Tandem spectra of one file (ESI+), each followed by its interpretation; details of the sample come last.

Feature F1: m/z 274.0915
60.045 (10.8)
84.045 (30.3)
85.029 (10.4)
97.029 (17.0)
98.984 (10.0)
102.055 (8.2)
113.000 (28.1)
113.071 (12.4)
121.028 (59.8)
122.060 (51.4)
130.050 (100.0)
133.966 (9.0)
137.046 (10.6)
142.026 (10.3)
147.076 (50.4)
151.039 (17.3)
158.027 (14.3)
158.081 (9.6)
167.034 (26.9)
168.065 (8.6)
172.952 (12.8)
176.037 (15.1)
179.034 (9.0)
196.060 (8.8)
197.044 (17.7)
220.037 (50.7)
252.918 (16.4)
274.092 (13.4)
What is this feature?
Best ion formula, uncertain: C11H16NO7+. It comes off at 0.3 min.
Candidates, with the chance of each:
- N-acetylneuraminate, CC(=O)NC1C(O)CC(O)(C(=O)O)OC1C(O)C(O)CO as [M+H-2H2O]+ 30%
- 5-N-Acetyl-2-deoxy-2,3-didehydro-neuraminic acid, CC(=O)NC1C(O)C=C(C(=O)O)OC1C(O)C(O)CO as [M+H-H2O]+ 11%
- CC1=NC2C(C=C(C(=O)O)OC2C(O)C(O)CO)O1 as [M+H]+ 3%
- something else 56%
Peak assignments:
- 274.092 precursor
- 220.037 C11H8O5+•
- 197.044 C9H9O5+ loss of C2H7NO2
- 196.060 C9H10NO4+ loss of C2H6O3
- 179.034 C9H7O4+ loss of C2H9NO3
- 168.065 C8H10NO3+
- 167.034 C8H7O4+
- 158.081 C7H12NO3+
- 151.039 C8H7O3+
- 142.026 C6H6O4+•
- 137.046 C4H9O5+
- 130.050 C5H8NO3+
- 122.060 C7H8NO+
- 121.028 C7H5O2+
- 102.055 C4H8NO2+
- 97.029 C5H5O2+
- 85.029 C4H5O2+
- 84.045 C4H6NO+
- 60.045 C2H6NO+

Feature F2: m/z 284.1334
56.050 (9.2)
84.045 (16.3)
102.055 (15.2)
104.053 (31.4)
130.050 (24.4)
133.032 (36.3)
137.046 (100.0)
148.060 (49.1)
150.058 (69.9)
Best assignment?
Best ion formula, uncertain: C10H22NO8+. Another ion of the same compound would help confirm this. It comes off at 0.3 min.
Peak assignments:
- 148.060 C5H10NO4+
- 137.046 C4H9O5+
- 130.050 C5H8NO3+
- 102.055 C4H8NO2+
- 84.045 C4H6NO+
- 56.050 C3H6N+

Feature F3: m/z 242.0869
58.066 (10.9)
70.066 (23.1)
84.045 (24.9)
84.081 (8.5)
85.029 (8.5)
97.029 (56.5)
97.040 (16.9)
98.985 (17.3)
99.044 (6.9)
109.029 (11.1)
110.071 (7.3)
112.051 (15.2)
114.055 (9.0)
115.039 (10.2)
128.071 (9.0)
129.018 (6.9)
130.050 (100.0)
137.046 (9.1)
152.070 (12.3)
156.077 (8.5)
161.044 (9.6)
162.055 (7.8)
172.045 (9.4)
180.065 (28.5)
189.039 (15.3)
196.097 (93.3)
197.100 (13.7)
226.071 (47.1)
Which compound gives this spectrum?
Best ion formula, uncertain: C7H16NO8+. This spectrum alone may not be enough to confirm it. It comes off at 0.3 min.
Peak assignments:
- 189.039 C7H9O6+ loss of 2 H2O + NH3
- 172.045 C3H10NO7+ loss of C4H6O
- 161.044 C6H9O5+ loss of CH7NO3
- 129.018 C5H5O4+
- 115.039 C5H7O3+
- 109.029 C6H5O2+
- 99.044 C5H7O2+
- 97.029 C5H5O2+
- 85.029 C4H5O2+

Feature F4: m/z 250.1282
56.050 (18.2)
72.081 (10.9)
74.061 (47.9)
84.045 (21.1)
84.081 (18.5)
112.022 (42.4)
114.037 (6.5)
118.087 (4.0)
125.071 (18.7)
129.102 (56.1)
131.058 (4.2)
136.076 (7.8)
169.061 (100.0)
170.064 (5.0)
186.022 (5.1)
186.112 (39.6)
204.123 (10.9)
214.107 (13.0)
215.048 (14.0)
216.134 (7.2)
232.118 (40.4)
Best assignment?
Best ion formula, uncertain: C10H20NO6+. Some main peaks are unassigned, so the spectrum may be mixed. It comes off at 0.3 min.

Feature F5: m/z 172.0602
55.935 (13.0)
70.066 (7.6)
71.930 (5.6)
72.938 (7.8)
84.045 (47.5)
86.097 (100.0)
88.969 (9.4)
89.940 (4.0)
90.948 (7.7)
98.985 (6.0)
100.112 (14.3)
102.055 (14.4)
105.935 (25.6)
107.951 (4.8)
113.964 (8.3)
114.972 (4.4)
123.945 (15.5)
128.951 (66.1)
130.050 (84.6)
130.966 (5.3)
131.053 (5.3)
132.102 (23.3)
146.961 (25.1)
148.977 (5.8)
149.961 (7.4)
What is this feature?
The ion is C7H10NO4+. Another ion of the same compound would help confirm this. Some main peaks are unassigned, so the spectrum may be mixed. It comes off at 0.3 min.

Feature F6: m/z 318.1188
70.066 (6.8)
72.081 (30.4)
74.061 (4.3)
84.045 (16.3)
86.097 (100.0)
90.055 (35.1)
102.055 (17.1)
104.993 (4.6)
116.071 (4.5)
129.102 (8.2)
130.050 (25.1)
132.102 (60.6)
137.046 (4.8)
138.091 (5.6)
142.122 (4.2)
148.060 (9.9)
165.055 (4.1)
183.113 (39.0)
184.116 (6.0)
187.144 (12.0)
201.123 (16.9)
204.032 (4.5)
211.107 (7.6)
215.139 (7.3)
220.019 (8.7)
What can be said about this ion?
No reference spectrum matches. No confident formula. Fragments with one fitting formula: 132.102 C6H14NO2+, 130.050 C5H8NO3+, 129.102 C6H13N2O+, 102.055 C4H8NO2+, 90.055 C3H8NO2+, 86.097 C5H12N+, 84.045 C4H6NO+, 72.081 C4H10N+. Possible markers: 86.097 (leucine or isoleucine immonium), 84.045 (glutamate or glutamine fragment). It comes off at 0.4 min.

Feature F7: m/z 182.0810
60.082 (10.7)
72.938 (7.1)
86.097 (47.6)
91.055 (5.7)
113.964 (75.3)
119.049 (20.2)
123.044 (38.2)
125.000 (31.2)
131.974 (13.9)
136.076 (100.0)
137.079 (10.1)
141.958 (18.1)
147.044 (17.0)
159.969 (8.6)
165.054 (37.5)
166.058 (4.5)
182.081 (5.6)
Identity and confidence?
[M+H]+ of C9H11NO3, probably Tyrosine, NC(Cc1ccc(O)cc1)C(=O)O. It comes off at 0.4 min.
Candidates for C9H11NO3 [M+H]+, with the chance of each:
- Tyrosine, NC(Cc1ccc(O)cc1)C(=O)O 70%
- something else 30%
Peak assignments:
- 182.081 precursor
- 165.054 C9H9O3+ loss of NH3
- 147.044 C9H7O2+ loss of H2O + NH3
- 136.076 C8H10NO+ tyrosine immonium
- 123.044 C7H7O2+ loss of C2H5NO
- 119.049 C8H7O+ loss of CH5NO2
- 91.055 C7H7+ benzyl/tropylium

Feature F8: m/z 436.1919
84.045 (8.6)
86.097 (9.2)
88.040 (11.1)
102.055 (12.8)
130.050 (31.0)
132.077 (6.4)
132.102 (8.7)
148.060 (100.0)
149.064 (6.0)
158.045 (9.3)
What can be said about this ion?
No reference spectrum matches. No confident formula. Fragments with one fitting formula: 132.102 C6H14NO2+, 130.050 C5H8NO3+, 102.055 C4H8NO2+, 88.040 C3H6NO2+, 86.097 C5H12N+, 84.045 C4H6NO+. It comes off at 0.4 min.

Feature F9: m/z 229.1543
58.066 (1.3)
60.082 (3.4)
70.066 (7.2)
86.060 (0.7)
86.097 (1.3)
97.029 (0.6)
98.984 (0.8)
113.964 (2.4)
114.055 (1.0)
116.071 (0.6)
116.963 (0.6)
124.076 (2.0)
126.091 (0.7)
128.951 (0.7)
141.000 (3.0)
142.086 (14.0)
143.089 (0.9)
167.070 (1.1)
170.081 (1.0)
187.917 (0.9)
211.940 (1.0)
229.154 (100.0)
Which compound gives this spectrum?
[M]+ of C11H21N2O3; best candidate, uncertain: Tmap, CC(C(=O)N1CCCC1C(=O)[O-])[N+](C)(C)C. It comes off at 0.4 min.
Candidates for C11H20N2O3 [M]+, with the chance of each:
- Tmap, CC(C(=O)N1CCCC1C(=O)[O-])[N+](C)(C)C 68%
- something else 32%
Peak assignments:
- 229.154 precursor
- 170.081 C8H12NO3+ loss of C3H9N
- 142.086 C7H12NO2+ loss of C4H9NO
- 126.091 C7H12NO+
- 124.076 C7H10NO+
- 116.071 C5H10NO2+
- 114.055 C5H8NO2+
- 97.029 C5H5O2+
- 86.097 C5H12N+
- 86.060 C4H8NO+
- 70.066 C4H8N+
- 60.082 C3H10N+
- 58.066 C3H8N+

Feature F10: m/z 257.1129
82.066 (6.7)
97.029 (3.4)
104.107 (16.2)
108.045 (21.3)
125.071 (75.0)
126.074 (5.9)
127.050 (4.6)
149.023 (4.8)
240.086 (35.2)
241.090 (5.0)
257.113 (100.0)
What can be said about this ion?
[M+H]+ of C11H16N2O5; best candidate, uncertain: 1-(beta-Ribofuranosyl)-1,4-dihydronicotinamide, NC(=O)C1=CN(C2OC(CO)C(O)C2O)C=CC1. It comes off at 0.4 min.
Candidates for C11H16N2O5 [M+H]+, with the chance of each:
- 1-(beta-Ribofuranosyl)-1,4-dihydronicotinamide, NC(=O)C1=CN(C2OC(CO)C(O)C2O)C=CC1 53%
- O=C(NC1OC(CO)C(O)C1O)C1=CN=CCC1 4%
- something else 43%
Peak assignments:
- 257.113 precursor
- 240.086 C11H14NO5+ loss of NH3
- 149.023 C8H5O3+
- 127.050 C5H7N2O2+
- 125.071 C6H9N2O+
- 108.045 C6H6NO+
- 104.107 C5H14NO+
- 97.029 C5H5O2+
- 82.066 C5H8N+

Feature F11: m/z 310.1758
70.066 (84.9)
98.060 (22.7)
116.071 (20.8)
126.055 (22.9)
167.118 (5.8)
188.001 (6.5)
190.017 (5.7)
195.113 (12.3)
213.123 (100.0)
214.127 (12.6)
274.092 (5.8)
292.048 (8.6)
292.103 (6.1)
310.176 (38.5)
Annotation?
[M+H]+ of C15H23N3O4; probably Pro-Pro-Pro, O=C(O)C1CCCN1C(=O)C1CCCN1C(=O)C1CCCN1 or a near isomer. Class: Polypeptides. It comes off at 0.4 min.
Candidates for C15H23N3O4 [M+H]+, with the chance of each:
- Pro-Pro-Pro, O=C(O)C1CCCN1C(=O)C1CCCN1C(=O)C1CCCN1 76%
- something else 24%
Peak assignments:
- 310.176 precursor
- 213.123 C10H17N2O3+ loss of C5H7NO
- 195.113 C10H15N2O2+
- 167.118 C9H15N2O+
- 126.055 C6H8NO2+
- 116.071 C5H10NO2+
- 98.060 C5H8NO+
- 70.066 C4H8N+

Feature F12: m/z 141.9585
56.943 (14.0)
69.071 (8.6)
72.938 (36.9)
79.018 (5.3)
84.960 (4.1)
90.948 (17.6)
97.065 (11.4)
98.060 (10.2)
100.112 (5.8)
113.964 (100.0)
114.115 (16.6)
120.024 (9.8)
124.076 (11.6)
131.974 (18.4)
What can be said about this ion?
Likely inorganic or metal-containing ion. It comes off at 0.4 min.

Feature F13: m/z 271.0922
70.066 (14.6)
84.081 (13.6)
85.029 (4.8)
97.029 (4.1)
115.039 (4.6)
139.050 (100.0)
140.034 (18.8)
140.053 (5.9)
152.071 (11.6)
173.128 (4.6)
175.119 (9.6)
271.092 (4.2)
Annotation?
C11H15N2O6+; most likely C11H14N2O6 as [M+H]+. No structure assigned. It comes off at 0.4 min.
Candidates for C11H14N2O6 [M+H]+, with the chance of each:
- 1 Beta-ribofuranosylpyridin-4-one 3-carboxamide, NC(=O)c1cn(C2OC(CO)C(O)C2O)ccc1=O 13%
- something else 87%
Peak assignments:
- 271.092 precursor
- 152.071 C8H10NO2+
- 140.034 C6H6NO3+
- 139.050 C6H7N2O2+
- 115.039 C5H7O3+
- 97.029 C5H5O2+
- 85.029 C4H5O2+
- 84.081 C5H10N+
- 70.066 C4H8N+

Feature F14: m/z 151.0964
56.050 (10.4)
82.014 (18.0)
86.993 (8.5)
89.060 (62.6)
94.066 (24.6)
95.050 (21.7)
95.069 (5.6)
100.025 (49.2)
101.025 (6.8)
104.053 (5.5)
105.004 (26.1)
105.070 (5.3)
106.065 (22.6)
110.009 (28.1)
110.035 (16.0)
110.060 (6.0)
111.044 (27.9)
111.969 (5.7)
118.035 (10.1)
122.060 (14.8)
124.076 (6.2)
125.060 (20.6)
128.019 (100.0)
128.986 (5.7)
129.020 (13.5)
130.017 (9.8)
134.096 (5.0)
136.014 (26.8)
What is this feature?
The ion is C6H15O4+. Some main peaks are unassigned, so the spectrum may be mixed. It comes off at 0.4 min.

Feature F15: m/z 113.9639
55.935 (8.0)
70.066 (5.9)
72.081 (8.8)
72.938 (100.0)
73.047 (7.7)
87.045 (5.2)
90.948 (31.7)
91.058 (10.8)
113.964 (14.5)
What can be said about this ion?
Probably not a sample metabolite as such: iron adduct ion, FeC2H4NO+. It comes off at 0.5 min.

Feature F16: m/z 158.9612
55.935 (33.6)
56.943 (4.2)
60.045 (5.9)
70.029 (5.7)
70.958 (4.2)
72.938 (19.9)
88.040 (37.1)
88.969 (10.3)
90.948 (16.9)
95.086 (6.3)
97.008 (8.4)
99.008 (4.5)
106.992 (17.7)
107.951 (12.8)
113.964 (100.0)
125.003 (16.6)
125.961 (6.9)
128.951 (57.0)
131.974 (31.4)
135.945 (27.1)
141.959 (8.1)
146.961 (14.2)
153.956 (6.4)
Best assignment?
Likely inorganic or metal-containing ion. It comes off at 0.5 min.

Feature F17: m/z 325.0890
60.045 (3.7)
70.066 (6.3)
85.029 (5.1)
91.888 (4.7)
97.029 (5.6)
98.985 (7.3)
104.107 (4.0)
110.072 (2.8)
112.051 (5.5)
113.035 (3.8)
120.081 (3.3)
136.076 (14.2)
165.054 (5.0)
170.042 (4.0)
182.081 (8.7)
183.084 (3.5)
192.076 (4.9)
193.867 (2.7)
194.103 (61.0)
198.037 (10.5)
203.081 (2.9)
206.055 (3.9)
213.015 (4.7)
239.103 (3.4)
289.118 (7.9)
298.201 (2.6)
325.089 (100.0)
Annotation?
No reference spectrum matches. No confident formula. Fragments with one fitting formula: 136.076 C8H10NO+, 120.081 C8H10N+, 113.035 C4H5N2O2+, 112.051 C4H6N3O+, 104.107 C5H14NO+, 97.029 C5H5O2+, 85.029 C4H5O2+. Possible markers: 136.076 (tyrosine immonium). It comes off at 0.5 min.

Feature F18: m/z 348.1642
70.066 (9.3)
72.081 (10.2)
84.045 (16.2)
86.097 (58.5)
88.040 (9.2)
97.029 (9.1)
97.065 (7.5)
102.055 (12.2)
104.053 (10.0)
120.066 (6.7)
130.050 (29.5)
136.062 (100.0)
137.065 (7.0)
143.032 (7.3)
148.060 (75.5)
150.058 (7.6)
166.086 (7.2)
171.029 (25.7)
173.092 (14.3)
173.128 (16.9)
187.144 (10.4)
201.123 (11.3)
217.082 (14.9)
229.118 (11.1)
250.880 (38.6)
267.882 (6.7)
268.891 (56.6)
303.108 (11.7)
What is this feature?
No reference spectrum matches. No confident formula. Precursor loses C2H7N to 303.108. Fragments with one fitting formula: 136.062 C5H6N5+, 130.050 C5H8NO3+, 120.066 C4H10NO3+, 102.055 C4H8NO2+, 97.065 C6H9O+, 97.029 C5H5O2+, 88.040 C3H6NO2+, 86.097 C5H12N+, 84.045 C4H6NO+, 72.081 C4H10N+, 70.066 C4H8N+. Possible markers: 136.062 (protonated adenine), 86.097 (leucine or isoleucine immonium), 84.045 (glutamate or glutamine fragment). It comes off at 0.5 min.

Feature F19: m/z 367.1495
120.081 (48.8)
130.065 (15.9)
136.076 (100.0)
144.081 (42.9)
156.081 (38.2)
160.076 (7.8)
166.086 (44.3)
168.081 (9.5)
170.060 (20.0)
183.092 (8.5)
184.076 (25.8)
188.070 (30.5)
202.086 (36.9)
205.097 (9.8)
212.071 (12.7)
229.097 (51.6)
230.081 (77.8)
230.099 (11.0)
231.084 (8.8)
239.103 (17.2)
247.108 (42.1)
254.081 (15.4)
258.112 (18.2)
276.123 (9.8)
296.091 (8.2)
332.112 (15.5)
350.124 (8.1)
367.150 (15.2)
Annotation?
C17H23N2O7+; most likely C17H22N2O7 as [M+H]+. No structure assigned. It comes off at 0.5 min.
Candidates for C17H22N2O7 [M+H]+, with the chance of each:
- Tryptophan 2-C-mannoside, NC(Cc1c(C2OC(CO)C(O)C(O)C2O)[nH]c2ccccc12)C(=O)O 28%
- 1-beta-D-Glucopyranosyl-L-tryptophan, NC(Cc1cn(C2OC(CO)C(O)C(O)C2O)c2ccccc12)C(=O)O 7%
- something else 65%
Peak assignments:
- 367.150 precursor
- 350.124 C17H20NO7+ loss of NH3
- 276.123 C15H18NO4+ loss of C2H5NO3
- 258.112 C15H16NO3+
- 254.081 C15H12NO3+
- 247.108 C13H15N2O3+
- 239.103 C11H15N2O4+
- 230.081 C13H12NO3+
- 229.097 C13H13N2O2+
- 205.097 C11H13N2O2+
- 202.086 C12H12NO2+
- 188.070 C11H10NO2+
- 184.076 C12H10NO+
- 183.092 C12H11N2+
- 170.060 C11H8NO+
- 168.081 C12H10N+
- 166.086 C9H12NO2+
- 160.076 C10H10NO+
- 156.081 C11H10N+
- 144.081 C10H10N+
- 136.076 C8H10NO+
- 130.065 C9H8N+
- 120.081 C8H10N+

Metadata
Species: Homo sapiens
Mass spectrometer: Q Exactive
Study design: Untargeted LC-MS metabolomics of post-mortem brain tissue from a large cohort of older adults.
Material: brain tissue
Study: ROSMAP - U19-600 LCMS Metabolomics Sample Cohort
